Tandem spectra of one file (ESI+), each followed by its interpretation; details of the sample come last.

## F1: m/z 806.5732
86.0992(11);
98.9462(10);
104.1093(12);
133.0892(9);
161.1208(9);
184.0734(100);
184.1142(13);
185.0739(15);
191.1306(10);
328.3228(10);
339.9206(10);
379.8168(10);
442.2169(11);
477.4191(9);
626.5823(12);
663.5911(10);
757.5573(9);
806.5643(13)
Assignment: Likely formula C46H80NO8P ([M+H]+, ion C46H81NO8P+). Likely class: Glycerophospholipids. Retention 8.7 min.
Peaks: 806.5643 C46H81NO8P+ (precursor); 663.5911 C42H79O5+ loss of C4H2NO3P; 328.3228 C20H42NO2+; 184.0734 C5H15NO4P+

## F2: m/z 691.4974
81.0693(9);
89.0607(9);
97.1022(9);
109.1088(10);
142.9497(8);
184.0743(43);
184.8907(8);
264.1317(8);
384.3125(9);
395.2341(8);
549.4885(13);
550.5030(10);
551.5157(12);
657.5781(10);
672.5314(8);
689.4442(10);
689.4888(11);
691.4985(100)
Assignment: By mass alone: 97.1022 C7H13+, 89.0607 C4H9O2+. Possible markers: 89.0607 (polyethylene glycol unit). No formula scored well. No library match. Retention 8.7 min.

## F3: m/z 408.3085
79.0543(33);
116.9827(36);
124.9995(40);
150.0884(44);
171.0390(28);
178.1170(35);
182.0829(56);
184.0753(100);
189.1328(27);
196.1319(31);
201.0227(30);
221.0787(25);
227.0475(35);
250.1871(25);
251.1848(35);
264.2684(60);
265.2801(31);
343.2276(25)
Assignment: By mass alone: 171.0390 C6H7N2O4+, 79.0543 C6H7+. No formula scored well. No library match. Retention 8.9 min.

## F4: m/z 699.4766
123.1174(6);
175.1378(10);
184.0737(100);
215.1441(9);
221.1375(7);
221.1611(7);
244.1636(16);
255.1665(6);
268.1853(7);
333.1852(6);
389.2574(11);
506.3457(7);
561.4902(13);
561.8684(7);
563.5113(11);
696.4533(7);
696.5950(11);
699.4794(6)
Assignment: By mass alone: 123.1174 C9H15+. No formula scored well. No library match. Retention 9.2 min.

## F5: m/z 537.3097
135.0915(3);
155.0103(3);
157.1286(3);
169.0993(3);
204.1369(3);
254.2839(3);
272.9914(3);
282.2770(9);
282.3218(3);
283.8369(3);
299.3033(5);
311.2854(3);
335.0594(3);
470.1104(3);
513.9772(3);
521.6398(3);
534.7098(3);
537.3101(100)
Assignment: Best ion formula, uncertain: C31H47NaO4P+. Another ion of the same compound would help confirm this. Retention 9.5 min.

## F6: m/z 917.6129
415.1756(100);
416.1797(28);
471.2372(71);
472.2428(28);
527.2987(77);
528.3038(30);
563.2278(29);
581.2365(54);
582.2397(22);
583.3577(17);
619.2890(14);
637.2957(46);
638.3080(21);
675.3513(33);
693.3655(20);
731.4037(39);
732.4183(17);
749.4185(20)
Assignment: Tentatively CC(C)(C)c1cc(CCC(=O)OCC(CO)(COC(=O)CCc2cc(C(C)(C)C)c(O)c(C(C)(C)C)c2)COC(=O)CCc2cc(C(C)(C)C)c(O)c(C(C)(C)C)c2)cc(C(C)(C)C)c1O (C56H84O10, [M+H]+). A better scan would help confirm this. Retention 10.1 min.
Peaks: 693.3655 C40H53O10+; 675.3513 C40H51O9+; 637.2957 C36H45O10+; 619.2890 C36H43O9+; 581.2365 C32H37O10+; 563.2278 C32H35O9+; 527.2987 C31H43O7+; 471.2372 C27H35O7+; 415.1756 C23H27O7+
Structure candidates for C56H84O10 [M+H]+, most likely first: CC(C)(C)c1cc(CCC(=O)OCC(CO)(COC(=O)CCc2cc(C(C)(C)C)c(O)c(C(C)(C)C)c2)COC(=O)CCc2cc(C(C)(C)C)c(O)c(C(C)(C)C)c2)cc(C(C)(C)C)c1O, p=68%; not listed, p=32%

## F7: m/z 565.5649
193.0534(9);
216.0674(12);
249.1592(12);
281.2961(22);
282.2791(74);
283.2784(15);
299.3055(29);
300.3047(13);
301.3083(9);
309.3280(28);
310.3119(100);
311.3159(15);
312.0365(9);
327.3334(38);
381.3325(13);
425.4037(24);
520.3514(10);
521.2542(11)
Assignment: Best ion formula, uncertain: C36H73N2O2+. Retention 10.2 min.
Peaks: 310.3119 C20H40NO+; 309.3280 C20H41N2+; 299.3055 C18H39N2O+; 282.2791 C18H36NO+; 281.2961 C18H37N2+
Structure candidates for C36H72N2O2 [M+H]+, most likely first: N-[2-(hexadecanoylamino)ethyl]octadecanamide, CCCCCCCCCCCCCCCCCC(=O)NCCNC(=O)CCCCCCCCCCCCCCC, p=29%; N-[4-(hexadecanoylamino)butyl]hexadecanamide, CCCCCCCCCCCCCCCC(=O)NCCCCNC(=O)CCCCCCCCCCCCCCC, p=10%; not listed, p=61%

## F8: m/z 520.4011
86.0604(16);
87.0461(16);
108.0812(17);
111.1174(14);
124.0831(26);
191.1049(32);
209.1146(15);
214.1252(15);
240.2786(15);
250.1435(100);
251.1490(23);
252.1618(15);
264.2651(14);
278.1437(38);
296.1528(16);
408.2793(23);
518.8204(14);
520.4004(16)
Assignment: By mass alone: 111.1174 C8H15+, 108.0812 C7H10N+, 86.0604 C4H8NO+. No formula scored well. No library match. Retention 10.2 min.

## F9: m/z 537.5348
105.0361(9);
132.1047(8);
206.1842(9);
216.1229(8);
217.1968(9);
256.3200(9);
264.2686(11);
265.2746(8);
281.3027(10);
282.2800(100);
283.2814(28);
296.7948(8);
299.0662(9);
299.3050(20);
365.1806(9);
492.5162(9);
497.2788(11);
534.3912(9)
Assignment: Best ion formula, uncertain: C34H69N2O2+. Retention 10.3 min.
Peaks: 492.5162 C33H66NO+ loss of CH3NO; 299.3050 C18H39N2O+; 282.2800 C18H36NO+; 264.2686 C18H34N+; 217.1968 C16H25+
Structure candidates for C34H68N2O2 [M+H]+, most likely first: N-[2-(hexadecanoylamino)ethyl]hexadecanamide, CCCCCCCCCCCCCCCC(=O)NCCNC(=O)CCCCCCCCCCCCCCC, p=38%; not listed, p=62%

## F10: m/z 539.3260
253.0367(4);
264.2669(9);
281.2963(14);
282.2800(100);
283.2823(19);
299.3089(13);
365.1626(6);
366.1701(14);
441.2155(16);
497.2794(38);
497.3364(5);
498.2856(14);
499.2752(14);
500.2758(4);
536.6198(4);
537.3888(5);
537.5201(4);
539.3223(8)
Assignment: Best ion formula, uncertain: C31H49NaO4P+. Another ion of the same compound would help confirm this. Much of the strong signal is not assigned to this ion. Retention 10.4 min.

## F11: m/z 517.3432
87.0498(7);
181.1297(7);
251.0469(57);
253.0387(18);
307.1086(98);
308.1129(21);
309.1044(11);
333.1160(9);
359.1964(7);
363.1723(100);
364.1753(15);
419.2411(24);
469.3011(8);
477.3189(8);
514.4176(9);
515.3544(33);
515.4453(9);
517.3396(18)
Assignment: Best ion formula, uncertain: C31H50O4P+. Another ion of the same compound would help confirm this. Retention 10.4 min.
Peaks: 517.3396 C31H50O4P+ (precursor); 363.1723 C20H28O4P+ loss of C11H22; 307.1086 C16H20O4P+; 251.0469 C12H12O4P+

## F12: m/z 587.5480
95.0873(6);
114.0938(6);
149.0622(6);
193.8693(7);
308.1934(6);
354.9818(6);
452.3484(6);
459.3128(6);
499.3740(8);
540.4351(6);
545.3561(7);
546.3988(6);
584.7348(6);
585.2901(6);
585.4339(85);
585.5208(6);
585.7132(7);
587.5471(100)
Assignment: Composition C36H72N2NaO2+; not identified further. Another ion of the same compound would help confirm this. Retention 10.4 min.

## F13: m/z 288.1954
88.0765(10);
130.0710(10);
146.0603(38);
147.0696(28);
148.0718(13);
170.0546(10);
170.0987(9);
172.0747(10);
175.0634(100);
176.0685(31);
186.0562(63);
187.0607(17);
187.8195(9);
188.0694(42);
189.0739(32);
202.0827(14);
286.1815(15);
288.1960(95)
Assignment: Composition C18H26NO2+; not identified further. A better scan would help confirm this. Retention 10.4 min.

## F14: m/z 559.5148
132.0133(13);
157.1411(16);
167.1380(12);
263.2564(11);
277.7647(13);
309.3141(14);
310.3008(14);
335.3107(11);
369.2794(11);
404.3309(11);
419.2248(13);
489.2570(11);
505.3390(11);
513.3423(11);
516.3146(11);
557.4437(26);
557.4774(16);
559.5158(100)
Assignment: Best ion formula, uncertain: C34H68N2NaO2+. Another ion of the same compound would help confirm this. Retention 10.4 min.

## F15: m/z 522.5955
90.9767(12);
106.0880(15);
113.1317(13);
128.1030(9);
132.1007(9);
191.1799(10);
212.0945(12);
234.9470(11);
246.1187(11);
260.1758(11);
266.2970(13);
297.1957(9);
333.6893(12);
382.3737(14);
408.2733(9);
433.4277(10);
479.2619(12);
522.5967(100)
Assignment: Best ion formula, uncertain: C36H76N+. A better scan would help confirm this. Retention 10.6 min.

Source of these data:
Organism listed for the study: Homo sapiens
Acquired on: maXis
Preparation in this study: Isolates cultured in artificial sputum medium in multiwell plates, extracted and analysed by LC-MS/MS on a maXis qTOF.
Medium: artificial sputum medium
Material: culture
Data set: CF Strains ASM Media
Keywords: Cystic Fibrosis, isolates, pathogen
